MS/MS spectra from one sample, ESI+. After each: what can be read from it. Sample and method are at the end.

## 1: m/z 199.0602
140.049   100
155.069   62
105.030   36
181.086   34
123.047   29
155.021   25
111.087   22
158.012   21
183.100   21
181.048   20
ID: Losses from the precursor: CO2 to 155.069. Observed at 2.2 min.

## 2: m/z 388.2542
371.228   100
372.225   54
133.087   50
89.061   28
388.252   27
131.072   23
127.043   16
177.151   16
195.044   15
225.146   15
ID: Tentative composition C16H38NO9+. This scan alone may not settle the call. Observed at 2.2 min.

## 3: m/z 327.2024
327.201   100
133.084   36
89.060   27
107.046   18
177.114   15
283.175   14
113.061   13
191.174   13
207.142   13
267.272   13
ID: Tentative composition C14H31O8+. Observed at 2.2 min.

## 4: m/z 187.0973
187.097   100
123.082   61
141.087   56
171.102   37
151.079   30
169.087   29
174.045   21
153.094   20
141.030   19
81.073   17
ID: Likely formula C9H14O4 ([M+H]+, ion C9H15O4+). Much of the strong signal is not assigned to this ion. Observed at 2.2 min.

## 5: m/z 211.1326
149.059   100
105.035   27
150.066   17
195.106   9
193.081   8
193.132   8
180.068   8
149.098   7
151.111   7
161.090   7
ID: Ion formula C12H19O3+; adduct and structure open. This scan alone may not settle the call. Observed at 2.3 min.

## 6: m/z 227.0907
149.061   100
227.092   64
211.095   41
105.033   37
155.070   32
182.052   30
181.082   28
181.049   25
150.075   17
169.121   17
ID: Tentative composition C11H15O5+. This scan alone may not settle the call. Observed at 2.3 min.

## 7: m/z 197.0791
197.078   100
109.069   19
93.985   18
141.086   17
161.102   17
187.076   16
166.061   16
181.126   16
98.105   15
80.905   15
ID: Ion formula C8H14NaO4+; adduct and structure open. This ion alone may not settle the call. Much of the strong signal is not assigned to this ion. Observed at 2.6 min.

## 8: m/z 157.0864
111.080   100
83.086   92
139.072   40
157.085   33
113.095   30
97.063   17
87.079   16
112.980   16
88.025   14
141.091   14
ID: Ion formula C8H13O3+; adduct and structure open. Observed at 2.6 min.

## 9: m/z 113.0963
95.086   100 C7H11+ loss of H2O
113.098   92 C7H13O+ precursor
107.039   33
97.069   27
83.080   21
ID: Likely formula C7H12O ([M+H]+, ion C7H13O+). Confidence 0.85. Observed at 2.6 min.
Possible structures for C7H12O [M+H]+ (probability): 16% 2-methylcyclohexanone, CC1CCCCC1=O; 8% 5-Methyl-5-hexen-2-one, C=C(C)CCC(C)=O; 5% 2-methyl-6-methylideneoxane, C=C1CCCC(C)O1; 71% other

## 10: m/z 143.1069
125.098   100 C8H13O+ loss of H2O
97.101   43 C7H13+ loss of CH2O2
126.104   29
143.108   26 C8H15O2+ precursor
101.019   15
107.093   15
97.059   13
83.083   13
96.088   12
84.966   12
ID: Likely formula C8H14O2 ([M+H]+, ion C8H15O2+). Class: Lactones. This scan alone may not settle the call. Confidence 0.92. Observed at 2.6 min.
Possible structures for C8H14O2 [M+H]+ (probability): 34% CCCC1CCCC(=O)O1; 11% gamma-Octanolactone, CCCCC1CCC(=O)O1; 55% other

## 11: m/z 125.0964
125.098   100 C8H13O+ precursor
97.101   64 C7H13+ loss of CO
107.081   19
81.070   19 C6H9+ loss of C2H4O
91.052   18
82.073   15
105.073   15
83.087   15 C6H11+ loss of C2H2O
ID: Ion formula C8H13O+; adduct and structure open. This scan alone may not settle the call. Confidence 0.94. Observed at 2.7 min.

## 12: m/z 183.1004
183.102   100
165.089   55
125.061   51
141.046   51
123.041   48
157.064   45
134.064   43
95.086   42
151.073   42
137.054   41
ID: Ion formula C8H16NaO3+; adduct and structure open. This ion alone may not settle the call. Much of the strong signal is not assigned to this ion. Observed at 2.7 min.

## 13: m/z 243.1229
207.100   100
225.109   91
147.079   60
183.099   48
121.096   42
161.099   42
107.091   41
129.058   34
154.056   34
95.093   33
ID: Unknown. Observed at 2.7 min.

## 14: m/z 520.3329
520.335   100 C22H50NO12+ precursor
503.308   84 C22H47O12+ loss of NH3
504.310   28
133.086   24 C6H13O3+ (*CCOCCOCCO)
219.098   16
221.139   9 C10H21O5+ (*CCOCCOCCOCCOCCO)
177.111   8
459.275   6
89.059   6 C4H9O2+ (*CCOCCO)
220.106   5
ID: [M+NH4]+ of C22H46O12, probably undecaethylene glycol, OCCOCCOCCOCCOCCOCCOCCOCCOCCOCCOCCO. This scan alone may not settle the call. Confidence 0.78. Observed at 2.7 min.
Possible structures for C22H46O12 [M+NH4]+ (probability): 78% undecaethylene glycol, OCCOCCOCCOCCOCCOCCOCCOCCOCCOCCOCCO; 22% other

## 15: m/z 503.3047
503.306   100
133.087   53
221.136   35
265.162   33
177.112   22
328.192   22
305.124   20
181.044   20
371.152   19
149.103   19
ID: Tentative composition C22H47O12+. This scan alone may not settle the call. Observed at 2.7 min.

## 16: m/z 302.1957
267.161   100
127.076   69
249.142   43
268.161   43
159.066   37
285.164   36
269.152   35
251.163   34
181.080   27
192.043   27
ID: Tentative composition C15H28NO5+. This scan alone may not settle the call. Much of the strong signal is not assigned to this ion. Observed at 2.8 min.

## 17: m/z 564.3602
547.332   100 C24H51O13+ loss of NH3
564.358   90 C24H54NO13+ precursor
177.111   28
133.088   26 C6H13O3+ (*CCOCCOCCO)
167.071   23 C9H11O3+
548.329   19 C23H50NO13+ loss of CH4
337.101   19 C9H21O13+
307.154   16
323.144   16
89.061   12 C4H9O2+ (*CCOCCO)
ID: [M+NH4]+ of C24H50O13, probably dodecaethylene glycol, OCCOCCOCCOCCOCCOCCOCCOCCOCCOCCOCCOCCO. Class: Organooxygen compounds. This scan alone may not settle the call. Confidence 0.80. Observed at 2.8 min.
Possible structures for C24H50O13 [M+NH4]+ (probability): 80% dodecaethylene glycol, OCCOCCOCCOCCOCCOCCOCCOCCOCCOCCOCCOCCO; 20% other

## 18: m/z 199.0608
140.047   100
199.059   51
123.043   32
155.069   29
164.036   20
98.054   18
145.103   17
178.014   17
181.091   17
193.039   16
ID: Not annotated. Observed at 2.9 min.

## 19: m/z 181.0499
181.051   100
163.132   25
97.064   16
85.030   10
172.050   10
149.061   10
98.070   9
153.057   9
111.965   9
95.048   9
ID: Tentative composition C9H9O4+. This scan alone may not settle the call. Observed at 2.9 min.

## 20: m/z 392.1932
219.104   100 C13H15O3+ loss of C5H11N5O2
392.196   92 C18H26N5O5+ precursor
260.152   80
132.101   58
175.075   57 C6H11N2O4+
261.158   52 C10H21N4O4+ loss of C8H5NO
181.094   52 C4H13N4O4+
377.324   51
137.058   50 C3H9N2O4+
203.108   47 C13H15O2+ loss of C5H11N5O3
ID: Likely formula C18H25N5O5 ([M+H]+, ion C18H26N5O5+). Class: Purine nucleosides. This scan alone may not settle the call. Confidence 0.81. Observed at 2.9 min.
Possible structures for C18H25N5O5 [M+H]+ (probability): 16% CCCCCC(O)c1cnc2c3ncn(C4OC(CO)C(O)C4O)c3ncn12 (in silico); 9% CCCCCC(O)C#Cc1nc(N)c2ncn(C3OC(CO)C(O)C3O)c2n1; 75% other

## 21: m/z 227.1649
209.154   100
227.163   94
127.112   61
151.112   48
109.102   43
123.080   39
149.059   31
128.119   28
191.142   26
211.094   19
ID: Losses from the precursor: H2O to 209.154. Tentative formulas, best first: C13H23O3+ 0.92. If C13H23O3+: fragments: 209.154 C13H21O2+, 151.112 C10H15O+, 127.112 C8H15O+, 123.080 C8H11O+, 109.102 C8H13+. Observed at 2.9 min.

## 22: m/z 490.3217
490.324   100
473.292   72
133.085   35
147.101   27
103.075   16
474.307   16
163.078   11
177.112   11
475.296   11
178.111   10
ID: Tentative composition C21H48NO11+. This ion alone may not settle the call. Observed at 2.9 min.

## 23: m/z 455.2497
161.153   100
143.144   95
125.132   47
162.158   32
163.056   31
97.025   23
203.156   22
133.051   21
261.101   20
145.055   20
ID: Low-mass fragments fit 161.153 C9H21O2+, 125.132 C9H17+. Observed at 2.9 min.

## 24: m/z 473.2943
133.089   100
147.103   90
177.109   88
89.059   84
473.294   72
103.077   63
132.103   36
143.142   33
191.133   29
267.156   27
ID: Low-mass fragments fit 89.059 C4H9O2+. Possible markers: 89.059 (polyethylene glycol unit). Observed at 2.9 min.

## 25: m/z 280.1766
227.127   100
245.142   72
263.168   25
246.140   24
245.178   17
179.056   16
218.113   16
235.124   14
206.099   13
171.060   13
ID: Probably MG 9:1;O2, C12H22O6, as [M+NH4]+. Much of the strong signal is not assigned to this ion. Observed at 3.0 min.

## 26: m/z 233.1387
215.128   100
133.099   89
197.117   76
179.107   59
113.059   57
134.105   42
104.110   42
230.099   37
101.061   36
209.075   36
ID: Ion formula C11H21O5+; adduct and structure open. This scan alone may not settle the call. Much of the strong signal is not assigned to this ion. Observed at 3.0 min.

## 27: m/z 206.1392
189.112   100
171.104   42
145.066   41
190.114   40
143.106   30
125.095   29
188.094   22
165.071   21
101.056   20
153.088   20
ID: Tentative composition C9H20NO4+. Much of the strong signal is not assigned to this ion. Observed at 3.1 min.

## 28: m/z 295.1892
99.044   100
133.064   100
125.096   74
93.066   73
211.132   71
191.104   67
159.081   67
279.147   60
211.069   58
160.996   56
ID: Tentative composition C17H27O4+. This scan alone may not settle the call. Much of the strong signal is not assigned to this ion. Observed at 3.2 min.

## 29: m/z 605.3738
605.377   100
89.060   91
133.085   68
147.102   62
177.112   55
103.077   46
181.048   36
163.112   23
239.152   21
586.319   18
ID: Tentative composition C27H57O14+. This ion alone may not settle the call. Observed at 3.2 min.

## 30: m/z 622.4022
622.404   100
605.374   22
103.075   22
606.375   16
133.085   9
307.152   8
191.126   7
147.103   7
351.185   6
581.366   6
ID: Tentative composition C27H60NO14+. This scan alone may not settle the call. Observed at 3.2 min.

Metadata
Species: Homo sapiens
Instrument: maXis
Preparation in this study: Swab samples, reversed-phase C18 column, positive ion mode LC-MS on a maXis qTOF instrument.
Sample metadata: method: C18 column, positive mode, maXis; material: swab, eye
Data set: Surferbiome Morocco
